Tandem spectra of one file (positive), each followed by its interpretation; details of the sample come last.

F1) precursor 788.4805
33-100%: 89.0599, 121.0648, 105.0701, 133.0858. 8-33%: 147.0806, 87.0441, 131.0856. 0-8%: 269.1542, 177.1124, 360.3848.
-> Ion C40H70NO14+, likely [M+NH4]+ of C40H66O14; structure open. (p = 0.79). Eluted at 11.1 min.
Annotated peaks: 87.0441 C4H7O2+ | 89.0599 C4H9O2+ | 105.0701 C8H9+ | 121.0648 C8H9O+ | 131.0856 C10H11+ | 133.0858 C6H13O3+ | 147.0806 C10H11O+ | 177.1124 C8H17O4+ | 269.1542 C18H21O2+

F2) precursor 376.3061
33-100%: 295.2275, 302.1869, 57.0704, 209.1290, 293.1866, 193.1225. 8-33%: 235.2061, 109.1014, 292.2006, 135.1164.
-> Tentative composition C20H42NO5+. (p = 0.69). Eluted at 11.1 min.
Annotated peaks: 57.0704 C4H9+ | 109.1014 C8H13+ | 135.1164 C10H15+ | 193.1225 C12H17O2+ | 295.2275 C18H31O3+ (C2H11NO2 lost)

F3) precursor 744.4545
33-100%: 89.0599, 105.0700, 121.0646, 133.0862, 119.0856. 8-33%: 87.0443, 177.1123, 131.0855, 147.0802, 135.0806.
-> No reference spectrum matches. No formula scored well. Small ions: 135.0806 C9H11O+, 133.0862 C6H13O3+, 131.0855 C10H11+, 121.0646 C8H9O+, 119.0856 C9H11+, 105.0700 C8H9+, 89.0599 C4H9O2+, 87.0443 C4H7O2+. Possible markers: 133.0862 (polyethylene glycol unit), 89.0599 (polyethylene glycol unit). Eluted at 11.1 min.

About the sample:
Source given for the study: 818|Bacteroides thetaiotaomicron
MS platform: Q Exactive
Sample metadata: medium: PSB; time: 72 h; treatment: Pickles extract; method: C18 reverse phase, positive mode, Q Exactive; extract: C18 SPE, methanol-water (1:1)
Study: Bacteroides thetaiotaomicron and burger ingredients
